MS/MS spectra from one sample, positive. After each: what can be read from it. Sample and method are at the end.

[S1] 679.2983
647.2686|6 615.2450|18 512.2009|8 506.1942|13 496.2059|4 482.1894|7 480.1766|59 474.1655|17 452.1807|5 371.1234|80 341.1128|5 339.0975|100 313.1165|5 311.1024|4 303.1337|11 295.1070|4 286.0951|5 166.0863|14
Likely formula C35H42N4O10 ([M+H]+, ion C35H43N4O10+). This scan alone may not settle the call. (p = 0.73). Retention 5.2 min.
Peaks:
- 166.0863 C9H12NO2+
- 295.1070 C17H15N2O3+
- 303.1337 C16H19N2O4+
- 339.0975 C18H15N2O5+
- 341.1128 C18H17N2O5+
- 371.1234 C19H19N2O6+
- 452.1807 C24H26N3O6+
- 474.1655 C26H24N3O6+
- 480.1766 C25H26N3O7+
- 506.1942 C27H28N3O7+
- 615.2450 C33H35N4O8+ (C2H8O2 lost)
Candidates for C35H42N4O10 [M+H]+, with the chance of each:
- Hv-NCC-1, COC(=O)C1C(=O)c2c([nH]c(Cc3[nH]c(C=O)c(C)c3CCO)c2C)C1c1[nH]c(CC2NC(=O)C(C(O)CO)=C2C)c(C)c1CCC(=O)O: 0.40
- none of these: 0.60

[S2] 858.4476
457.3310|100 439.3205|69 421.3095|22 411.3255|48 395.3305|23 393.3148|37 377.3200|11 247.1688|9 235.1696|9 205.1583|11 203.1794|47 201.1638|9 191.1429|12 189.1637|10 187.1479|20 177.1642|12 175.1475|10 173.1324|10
Tentatively CC1(C)CCC2(C(=O)OC3OC(CO)C(O)C(O)C3O)CCC3(C)C(=CCC4C5(C)CC(O)C(OC6OC(C(=O)O)C(O)C(O)C6O)C(C)(C(=O)O)C5CCC43C)C2C1 or a related isomer (C42H64O17, [M+NH4]+). (p = 0.52). Retention 5.6 min.
Peaks:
- 173.1324 C13H17+
- 175.1475 C13H19+
- 177.1642 C13H21+
- 187.1479 C14H19+
- 189.1637 C14H21+
- 191.1429 C13H19O+
- 201.1638 C15H21+
- 203.1794 C15H23+
- 205.1583 C14H21O+
- 235.1696 C15H23O2+
- 247.1688 C16H23O2+
- 377.3200 C28H41+
- 393.3148 C28H41O+
- 395.3305 C28H43O+
- 411.3255 C28H43O2+
- 421.3095 C29H41O2+
- 439.3205 C29H43O3+
- 457.3310 C29H45O4+

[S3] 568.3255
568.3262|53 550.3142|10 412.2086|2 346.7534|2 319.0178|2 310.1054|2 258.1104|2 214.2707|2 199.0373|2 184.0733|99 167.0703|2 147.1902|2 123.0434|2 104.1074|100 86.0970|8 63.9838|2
Tentatively the lipid PC 18:1;O2 (C26H50NO10P, [M+H]+). (p = 0.82). Retention 5.5 min.
Peaks:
- 86.0970 C5H12N+
- 104.1074 C5H14NO+
- 184.0733 C5H15NO4P+
- 550.3142 C26H49NO9P+ (H2O lost)
- 568.3262 C26H51NO10P+ precursor

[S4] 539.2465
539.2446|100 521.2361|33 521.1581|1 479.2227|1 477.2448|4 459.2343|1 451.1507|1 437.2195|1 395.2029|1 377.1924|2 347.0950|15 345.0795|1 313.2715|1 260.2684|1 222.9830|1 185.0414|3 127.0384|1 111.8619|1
Best ion formula, uncertain: C25H40NaO11+. This scan alone may not settle the call. (p = 0.74). Retention 5.3 min.
Peaks:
- 185.0414 C6H10NaO5+
- 347.0950 C12H20NaO10+
- 377.1924 C19H30NaO6+
- 477.2448 C24H38NaO8+ (CH2O3 lost)
- 521.2361 C25H38NaO10+ (H2O lost)
- 539.2446 C25H40NaO11+ precursor

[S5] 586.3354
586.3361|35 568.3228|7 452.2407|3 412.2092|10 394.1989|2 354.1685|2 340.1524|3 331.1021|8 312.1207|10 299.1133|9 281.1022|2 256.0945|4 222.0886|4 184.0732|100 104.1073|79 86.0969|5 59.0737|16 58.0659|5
Best ion formula, uncertain: C26H53NO11P+. This ion alone may not settle the call. (p = 0.78). Retention 5.4 min.
Peaks:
- 58.0659 C3H8N+
- 86.0969 C5H12N+
- 104.1073 C5H14NO+
- 184.0732 C5H15NO4P+
- 222.0886 C8H17NO4P+
- 299.1133 C14H19O7+
- 312.1207 C11H23NO7P+
- 412.2092 C17H35NO8P+
- 568.3228 C26H51NO10P+ (H2O lost)
- 586.3361 C26H53NO11P+ precursor

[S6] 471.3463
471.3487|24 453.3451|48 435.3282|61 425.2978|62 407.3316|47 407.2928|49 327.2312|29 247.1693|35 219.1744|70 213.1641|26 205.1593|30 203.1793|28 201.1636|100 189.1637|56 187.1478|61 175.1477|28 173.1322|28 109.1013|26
Likely formula C30H46O4 ([M+H]+, ion C30H47O4+). Class: Prenol lipids. (p = 0.87). Retention 5.6 min.
Peaks:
- 109.1013 C8H13+
- 173.1322 C13H17+
- 175.1477 C13H19+
- 187.1478 C14H19+
- 189.1637 C14H21+
- 201.1636 C15H21+
- 203.1793 C15H23+
- 205.1593 C14H21O+
- 213.1641 C16H21+
- 219.1744 C15H23O+
- 247.1693 C16H23O2+
- 327.2312 C22H31O2+
- 407.3316 C29H43O+ (CH2O2 + H2O lost)
- 435.3282 C30H43O2+ (2 H2O lost)
- 471.3487 C30H47O4+ precursor

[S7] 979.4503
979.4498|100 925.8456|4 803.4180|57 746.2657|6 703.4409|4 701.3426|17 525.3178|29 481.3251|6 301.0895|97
Tentatively CC1OC(OC2C(OC(=O)C34CCC(C)(C)CC3C3=CCC5C6(C)CC(O)C(OC7OC(C(=O)O)C(O)C(O)C7O)C(C)(C(=O)O)C6CCC5(C)C3(C)CC4)OCC(O)C2O)C(O)C(O)C1O or a related isomer (C47H72O20, [M+Na]+). Class: Prenol lipids. (p = 0.53). Retention 5.7 min.
Peaks:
- 301.0895 C11H18NaO8+
- 803.4180 C41H64NaO14+
- 979.4498 C47H72NaO20+ precursor
Candidates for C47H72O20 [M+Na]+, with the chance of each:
- CC1OC(OC2C(OC(=O)C34CCC(C)(C)CC3C3=CCC5C6(C)CC(O)C(OC7OC(C(=O)O)C(O)C(O)C7O)C(C)(C(=O)O)C6CCC5(C)C3(C)CC4)OCC(O)C2O)C(O)C(O)C1O: 0.53
- none of these: 0.47

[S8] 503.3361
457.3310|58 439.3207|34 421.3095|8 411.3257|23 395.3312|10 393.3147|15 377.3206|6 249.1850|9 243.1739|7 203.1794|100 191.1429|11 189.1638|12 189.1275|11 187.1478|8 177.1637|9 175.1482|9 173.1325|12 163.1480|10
Likely Medicagenic acid, CC1(C)CCC2(C(=O)O)CCC3(C)C(=CCC4C5(C)CC(O)C(O)C(C)(C(=O)O)C5CCC43C)C2C1 or a close isomer (C30H46O6, [M+H]+). (p = 0.82). Retention 5.7 min.
Peaks:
- 163.1480 C12H19+
- 173.1325 C13H17+
- 175.1482 C13H19+
- 177.1637 C13H21+
- 187.1478 C14H19+
- 189.1275 C13H17O+
- 189.1638 C14H21+
- 191.1429 C13H19O+
- 203.1794 C15H23+
- 243.1739 C17H23O+
- 249.1850 C16H25O2+
- 377.3206 C28H41+
- 393.3147 C28H41O+
- 395.3312 C28H43O+
- 411.3257 C28H43O2+ (C2H4O4 lost)
- 421.3095 C29H41O2+ (CH6O4 lost)
- 439.3207 C29H43O3+ (CH2O2 + H2O lost)
- 457.3310 C29H45O4+ (CH2O2 lost)
Candidates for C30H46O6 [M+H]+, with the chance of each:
- Medicagenic acid, CC1(C)CCC2(C(=O)O)CCC3(C)C(=CCC4C5(C)CC(O)C(O)C(C)(C(=O)O)C5CCC43C)C2C1: 0.42
- none of these: 0.58

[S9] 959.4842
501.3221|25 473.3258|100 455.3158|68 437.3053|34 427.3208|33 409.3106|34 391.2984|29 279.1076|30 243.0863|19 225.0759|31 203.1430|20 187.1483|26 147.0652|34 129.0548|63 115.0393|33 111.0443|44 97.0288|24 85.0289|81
Best ion formula, uncertain: C47H75O20+. (p = 0.81). Retention 5.3 min.
Peaks:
- 85.0289 C4H5O2+
- 97.0288 C5H5O2+
- 111.0443 C6H7O2+
- 115.0393 C5H7O3+
- 129.0548 C6H9O3+
- 147.0652 C6H11O4+
- 187.1483 C14H19+
- 203.1430 C14H19O+
- 225.0759 C11H13O5+
- 243.0863 C11H15O6+
- 279.1076 C11H19O8+
- 391.2984 C28H39O+
- 409.3106 C28H41O2+
- 427.3208 C28H43O3+
- 437.3053 C29H41O3+
- 455.3158 C29H43O4+
- 473.3258 C29H45O5+
- 501.3221 C30H45O6+

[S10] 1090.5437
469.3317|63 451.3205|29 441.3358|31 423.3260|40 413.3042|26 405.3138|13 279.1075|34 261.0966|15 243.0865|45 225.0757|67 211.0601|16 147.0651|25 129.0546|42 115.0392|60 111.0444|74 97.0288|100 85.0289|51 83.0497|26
Tentatively CC1OC(OC2C(OC(=O)C34CCC(C)(C)CC3C3=CCC5C6(C)CC(O)C(OC7OC(C(=O)O)C(O)C(O)C7O)C(C)(C=O)C6CCC5(C)C3(C)CC4)OCC(O)C2O)C(O)C(O)C1OC1OCC(O)C(O)C1O or a related isomer (C52H80O23, [M+NH4]+). Class: Prenol lipids. (p = 0.51). Retention 5.8 min.
Peaks:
- 83.0497 C5H7O+
- 85.0289 C4H5O2+
- 97.0288 C5H5O2+
- 111.0444 C6H7O2+
- 115.0392 C5H7O3+
- 129.0546 C6H9O3+
- 147.0651 C6H11O4+
- 211.0601 C10H11O5+
- 225.0757 C11H13O5+
- 243.0865 C11H15O6+
- 261.0966 C11H17O7+
- 279.1075 C11H19O8+
- 405.3138 C29H41O+
- 413.3042 C27H41O3+
- 423.3260 C29H43O2+
- 441.3358 C29H45O3+
- 451.3205 C30H43O3+
- 469.3317 C30H45O4+
Candidates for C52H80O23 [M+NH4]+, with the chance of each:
- CC1OC(OC2C(OC(=O)C34CCC(C)(C)CC3C3=CCC5C6(C)CC(O)C(OC7OC(C(=O)O)C(O)C(O)C7O)C(C)(C=O)C6CCC5(C)C3(C)CC4)OCC(O)C2O)C(O)C(O)C1OC1OCC(O)C(O)C1O: 0.15
- none of these: 0.85

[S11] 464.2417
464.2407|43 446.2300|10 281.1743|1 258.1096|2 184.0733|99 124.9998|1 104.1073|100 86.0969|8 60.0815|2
Tentative formulas, best first: C21H39NO8P+ (100% of fragment height). If right, neutral C21H38NO8P, [M+H]+. If C21H39NO8P+: peaks explained: 446.2300 C21H37NO7P+, 184.0733 C5H15NO4P+, 104.1073 C5H14NO+, 86.0969 C5H12N+. Retention 5.5 min.

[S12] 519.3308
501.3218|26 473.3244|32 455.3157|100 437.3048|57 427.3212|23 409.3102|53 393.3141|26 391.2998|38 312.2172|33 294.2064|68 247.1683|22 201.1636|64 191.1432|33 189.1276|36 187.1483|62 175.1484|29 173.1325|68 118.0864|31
Tentatively CC1(C)CCC2(C(=O)O)CCC3(C)C(=CCC4C5(C)CC(O)C(O)C(C)(C(=O)O)C5CCC43C)C2C1O or a related isomer (C30H46O7, [M+H]+). Class: Prenol lipids. (p = 0.69). Retention 5.3 min.
Peaks:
- 173.1325 C13H17+
- 175.1484 C13H19+
- 187.1483 C14H19+
- 189.1276 C13H17O+
- 191.1432 C13H19O+
- 201.1636 C15H21+
- 391.2998 C28H39O+
- 393.3141 C28H41O+
- 409.3102 C28H41O2+
- 427.3212 C28H43O3+ (C2H4O4 lost)
- 437.3048 C29H41O3+ (CH6O4 lost)
- 455.3157 C29H43O4+ (CH2O2 + H2O lost)
- 501.3218 C30H45O6+ (H2O lost)

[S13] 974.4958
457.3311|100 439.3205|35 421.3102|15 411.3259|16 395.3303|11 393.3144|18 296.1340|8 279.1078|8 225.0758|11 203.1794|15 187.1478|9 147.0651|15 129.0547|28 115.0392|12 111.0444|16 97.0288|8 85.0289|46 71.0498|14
Tentatively CC1OC(OC2C(OC(=O)C34CCC(C)(C)CC3C3=CCC5C6(C)CC(O)C(OC7OC(C(=O)O)C(O)C(O)C7O)C(C)(C(=O)O)C6CCC5(C)C3(C)CC4)OCC(O)C2O)C(O)C(O)C1O or a related isomer (C47H72O20, [M+NH4]+). Class: Prenol lipids. (p = 0.52). Retention 5.7 min.
Peaks:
- 71.0498 C4H7O+
- 85.0289 C4H5O2+
- 97.0288 C5H5O2+
- 111.0444 C6H7O2+
- 115.0392 C5H7O3+
- 129.0547 C6H9O3+
- 147.0651 C6H11O4+
- 187.1478 C14H19+
- 203.1794 C15H23+
- 225.0758 C11H13O5+
- 279.1078 C11H19O8+
- 296.1340 C11H22NO8+
- 393.3144 C28H41O+
- 395.3303 C28H43O+
- 411.3259 C28H43O2+
- 421.3102 C29H41O2+
- 439.3205 C29H43O3+
- 457.3311 C29H45O4+
Candidates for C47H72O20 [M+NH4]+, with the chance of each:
- CC1OC(OC2C(OC(=O)C34CCC(C)(C)CC3C3=CCC5C6(C)CC(O)C(OC7OC(C(=O)O)C(O)C(O)C7O)C(C)(C(=O)O)C6CCC5(C)C3(C)CC4)OCC(O)C2O)C(O)C(O)C1O: 0.32
- CC1OC(OC(=O)C23CCC(C)(C)CC2C2=CCC4C5(C)CC(O)C(OC6OC(C(=O)O)C(O)C(O)C6O)C(C)(C(=O)O)C5CCC4(C)C2(C)CC3)C(OC2OCC(O)C(O)C2O)C(O)C1O (in silico): 0.03
- none of these: 0.65

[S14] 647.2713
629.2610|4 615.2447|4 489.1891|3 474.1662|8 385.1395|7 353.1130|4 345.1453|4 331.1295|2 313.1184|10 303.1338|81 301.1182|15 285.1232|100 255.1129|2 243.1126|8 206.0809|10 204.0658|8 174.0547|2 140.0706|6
Best ion formula, uncertain: C33H43O13+. This scan alone may not settle the call. Some main peaks are unassigned, so the spectrum may be mixed. Retention 5.4 min.

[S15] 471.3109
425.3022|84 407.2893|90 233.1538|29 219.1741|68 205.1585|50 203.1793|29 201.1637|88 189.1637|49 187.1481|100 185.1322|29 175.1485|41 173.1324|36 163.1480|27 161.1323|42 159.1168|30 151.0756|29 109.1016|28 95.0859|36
Small ions: 173.1324 C13H17+, 163.1480 C12H19+, 161.1323 C12H17+, 159.1168 C12H15+, 109.1016 C8H13+, 95.0859 C7H11+. Retention 5.5 min.

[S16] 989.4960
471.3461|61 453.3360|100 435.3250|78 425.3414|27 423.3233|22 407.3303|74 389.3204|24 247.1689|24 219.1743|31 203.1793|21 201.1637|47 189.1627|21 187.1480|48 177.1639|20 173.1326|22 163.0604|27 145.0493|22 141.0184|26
Tentatively CC1(C)CCC2(C(=O)OC3OC(CO)C(O)C(O)C3O)CCC3(C)C(=CCC4C5(C)CC(O)C(OC6OC(C(=O)O)C(O)C(OC7OC(CO)C(O)C(O)C7O)C6O)C(C)(CO)C5CCC43C)C2C1 or a related isomer (C48H76O21, [M+H]+). (p = 0.52). Retention 5.4 min.
Peaks:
- 141.0184 C6H5O4+
- 145.0493 C6H9O4+
- 163.0604 C6H11O5+
- 173.1326 C13H17+
- 177.1639 C13H21+
- 187.1480 C14H19+
- 201.1637 C15H21+
- 203.1793 C15H23+
- 219.1743 C15H23O+
- 247.1689 C16H23O2+
- 389.3204 C29H41+
- 407.3303 C29H43O+
- 425.3414 C29H45O2+
- 435.3250 C30H43O2+
- 453.3360 C30H45O3+
- 471.3461 C30H47O4+

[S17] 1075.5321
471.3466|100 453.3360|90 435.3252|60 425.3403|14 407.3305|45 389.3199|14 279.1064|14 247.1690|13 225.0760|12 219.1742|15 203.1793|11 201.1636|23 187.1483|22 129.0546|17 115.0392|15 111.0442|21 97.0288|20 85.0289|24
Tentatively CC1OC(OC2C(OC(=O)C34CCC(C)(C)CC3C3=CCC5C6(C)CC(O)C(OC7OC(C(=O)O)C(O)C(O)C7O)C(C)(CO)C6CCC5(C)C3(C)CC4)OCC(O)C2O)C(O)C(O)C1OC1OCC(O)C(O)C1O or a related isomer (C52H82O23, [M+H]+). Class: Prenol lipids. (p = 0.51). Retention 5.6 min.
Peaks:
- 85.0289 C4H5O2+
- 97.0288 C5H5O2+
- 111.0442 C6H7O2+
- 115.0392 C5H7O3+
- 129.0546 C6H9O3+
- 187.1483 C14H19+
- 201.1636 C15H21+
- 203.1793 C15H23+
- 219.1742 C15H23O+
- 225.0760 C11H13O5+
- 247.1690 C16H23O2+
- 389.3199 C29H41+
- 407.3305 C29H43O+
- 425.3403 C29H45O2+
- 435.3252 C30H43O2+
- 453.3360 C30H45O3+
- 471.3466 C30H47O4+
Candidates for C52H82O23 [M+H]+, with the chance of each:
- CC1OC(OC2C(OC(=O)C34CCC(C)(C)CC3C3=CCC5C6(C)CC(O)C(OC7OC(C(=O)O)C(O)C(O)C7O)C(C)(CO)C6CCC5(C)C3(C)CC4)OCC(O)C2O)C(O)C(O)C1OC1OCC(O)C(O)C1O: 0.16
- none of these: 0.84

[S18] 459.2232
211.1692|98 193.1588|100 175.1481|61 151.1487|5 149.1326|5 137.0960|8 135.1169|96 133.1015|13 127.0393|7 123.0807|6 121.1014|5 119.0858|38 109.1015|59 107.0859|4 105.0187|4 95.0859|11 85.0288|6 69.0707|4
Tentatively CC1=CC(=O)CC(C)(C)C1CCC(C)OC1OC(COC(=O)CC(=O)O)C(O)C(O)C1O or a related isomer (C22H34O10, [M+H]+). Class: Fatty Acyls. (p = 0.70). Retention 5.1 min.
Peaks:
- 85.0288 C4H5O2+
- 95.0859 C7H11+
- 107.0859 C8H11+
- 109.1015 C8H13+
- 119.0858 C9H11+
- 121.1014 C9H13+
- 123.0807 C8H11O+
- 127.0393 C6H7O3+
- 133.1015 C10H13+
- 135.1169 C10H15+
- 137.0960 C9H13O+
- 149.1326 C11H17+
- 151.1487 C11H19+
- 175.1481 C13H19+
- 193.1588 C13H21O+
- 211.1692 C13H23O2+
Candidates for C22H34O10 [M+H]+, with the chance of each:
- CC1=CC(=O)CC(C)(C)C1CCC(C)OC1OC(COC(=O)CC(=O)O)C(O)C(O)C1O: 0.70
- none of these: 0.30

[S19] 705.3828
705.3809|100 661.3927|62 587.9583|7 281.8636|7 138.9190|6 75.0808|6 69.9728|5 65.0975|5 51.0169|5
Best ion formula, uncertain: C36H58NaO12+. (p = 0.74). Retention 5.2 min.
Peaks:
- 75.0808 C4H11O+
- 661.3927 C35H58NaO10+ (CO2 lost)
- 705.3809 C36H58NaO12+ precursor

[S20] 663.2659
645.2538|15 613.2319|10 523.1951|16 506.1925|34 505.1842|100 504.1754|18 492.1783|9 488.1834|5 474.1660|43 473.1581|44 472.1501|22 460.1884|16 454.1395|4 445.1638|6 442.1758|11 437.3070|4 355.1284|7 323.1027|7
Best ion formula, uncertain: C34H39N4O10+. (p = 0.50). Retention 5.3 min.
Peaks:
- 323.1027 C18H15N2O4+
- 355.1284 C19H19N2O5+
- 442.1758 C26H24N3O4+
- 454.1395 C26H20N3O5+
- 460.1884 C26H26N3O5+
- 472.1501 C26H22N3O6+
- 474.1660 C26H24N3O6+
- 488.1834 C27H26N3O6+
- 492.1783 C26H26N3O7+
- 506.1925 C27H28N3O7+
- 523.1951 C29H31O9+
- 613.2319 C33H33N4O8+ (CH6O2 lost)
- 645.2538 C34H37N4O9+ (H2O lost)

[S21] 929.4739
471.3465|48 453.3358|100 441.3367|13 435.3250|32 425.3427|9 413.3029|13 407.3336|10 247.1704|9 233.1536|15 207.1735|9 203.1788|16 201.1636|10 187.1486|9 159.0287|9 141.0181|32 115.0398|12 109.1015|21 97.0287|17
Best ion formula, uncertain: C46H73O19+. (p = 0.83). Retention 5.0 min.
Peaks:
- 97.0287 C5H5O2+
- 109.1015 C8H13+
- 115.0398 C5H7O3+
- 141.0181 C6H5O4+
- 159.0287 C6H7O5+
- 187.1486 C14H19+
- 201.1636 C15H21+
- 203.1788 C15H23+
- 233.1536 C15H21O2+
- 247.1704 C16H23O2+
- 407.3336 C29H43O+
- 425.3427 C29H45O2+
- 435.3250 C30H43O2+
- 441.3367 C29H45O3+
- 453.3358 C30H45O3+
- 471.3465 C30H47O4+

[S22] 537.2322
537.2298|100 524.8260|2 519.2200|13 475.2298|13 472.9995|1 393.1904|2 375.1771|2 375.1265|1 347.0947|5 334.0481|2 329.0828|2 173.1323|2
Small ions: 173.1323 C13H17+. Tentative formulas, best first: C31H37O6S+ (88% of fragment height). Retention 5.1 min.

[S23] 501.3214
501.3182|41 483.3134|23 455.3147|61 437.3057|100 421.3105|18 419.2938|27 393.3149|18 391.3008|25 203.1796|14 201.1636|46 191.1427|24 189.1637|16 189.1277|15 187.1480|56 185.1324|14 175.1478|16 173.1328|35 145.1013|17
Likely formula C30H44O6 ([M+H]+, ion C30H45O6+). (p = 0.86). Retention 5.7 min.
Peaks:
- 145.1013 C11H13+
- 173.1328 C13H17+
- 175.1478 C13H19+
- 185.1324 C14H17+
- 187.1480 C14H19+
- 189.1277 C13H17O+
- 189.1637 C14H21+
- 191.1427 C13H19O+
- 201.1636 C15H21+
- 203.1796 C15H23+
- 391.3008 C28H39O+
- 393.3149 C28H41O+
- 419.2938 C29H39O2+ (CH6O4 lost)
- 421.3105 C29H41O2+ (CH4O4 lost)
- 437.3057 C29H41O3+ (CH2O2 + H2O lost)
- 455.3147 C29H43O4+ (CH2O2 lost)
- 483.3134 C30H43O5+ (H2O lost)
- 501.3182 C30H45O6+ precursor

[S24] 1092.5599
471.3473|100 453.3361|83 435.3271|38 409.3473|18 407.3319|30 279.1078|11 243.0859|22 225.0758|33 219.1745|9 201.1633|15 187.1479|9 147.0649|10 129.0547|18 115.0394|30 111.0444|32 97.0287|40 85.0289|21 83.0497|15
Tentatively CC1OC(OC2C(OC(=O)C34CCC(C)(C)CC3C3=CCC5C6(C)CC(O)C(OC7OC(C(=O)O)C(O)C(O)C7O)C(C)(CO)C6CCC5(C)C3(C)CC4)OCC(O)C2O)C(O)C(O)C1OC1OCC(O)C(O)C1O or a related isomer (C52H82O23, [M+NH4]+). Class: Prenol lipids. (p = 0.51). Retention 5.5 min.
Peaks:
- 83.0497 C5H7O+
- 85.0289 C4H5O2+
- 97.0287 C5H5O2+
- 111.0444 C6H7O2+
- 115.0394 C5H7O3+
- 129.0547 C6H9O3+
- 147.0649 C6H11O4+
- 187.1479 C14H19+
- 201.1633 C15H21+
- 219.1745 C15H23O+
- 225.0758 C11H13O5+
- 243.0859 C11H15O6+
- 279.1078 C11H19O8+
- 407.3319 C29H43O+
- 409.3473 C29H45O+
- 435.3271 C30H43O2+
- 453.3361 C30H45O3+
- 471.3473 C30H47O4+
Candidates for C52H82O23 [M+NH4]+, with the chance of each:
- CC1OC(OC2C(OC(=O)C34CCC(C)(C)CC3C3=CCC5C6(C)CC(O)C(OC7OC(C(=O)O)C(O)C(O)C7O)C(C)(CO)C6CCC5(C)C3(C)CC4)OCC(O)C2O)C(O)C(O)C1OC1OCC(O)C(O)C1O: 0.33
- CC1OC(OC2C(OCC34CCC(C)(C)CC3C3=CCC5C6(C)CC(O)C(OC7OC(C(=O)O)C(O)C(O)C7O)C(C)(C(=O)O)C6CCC5(C)C3(C)CC4)OCC(O)C2O)C(O)C(O)C1OC1OCC(O)C(O)C1O: 0.03
- none of these: 0.64

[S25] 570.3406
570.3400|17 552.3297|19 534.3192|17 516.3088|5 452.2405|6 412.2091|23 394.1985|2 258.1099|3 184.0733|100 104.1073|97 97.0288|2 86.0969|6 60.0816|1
Tentatively the lipid LPC 18:1;O3 (C26H52NO10P, [M+H]+). (p = 0.94). Retention 5.2 min.
Peaks:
- 86.0969 C5H12N+
- 104.1073 C5H14NO+
- 184.0733 C5H15NO4P+
- 412.2091 C17H35NO8P+
- 452.2405 C20H39NO8P+
- 516.3088 C26H47NO7P+ (3 H2O lost)
- 534.3192 C26H49NO8P+ (2 H2O lost)
- 552.3297 C26H51NO9P+ (H2O lost)
- 570.3400 C26H53NO10P+ precursor

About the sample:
Species: Medicago lupulina
Mass spectrometer: Orbitrap Fusion
Sample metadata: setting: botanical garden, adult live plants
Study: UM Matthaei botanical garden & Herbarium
Tags: Plant peptides
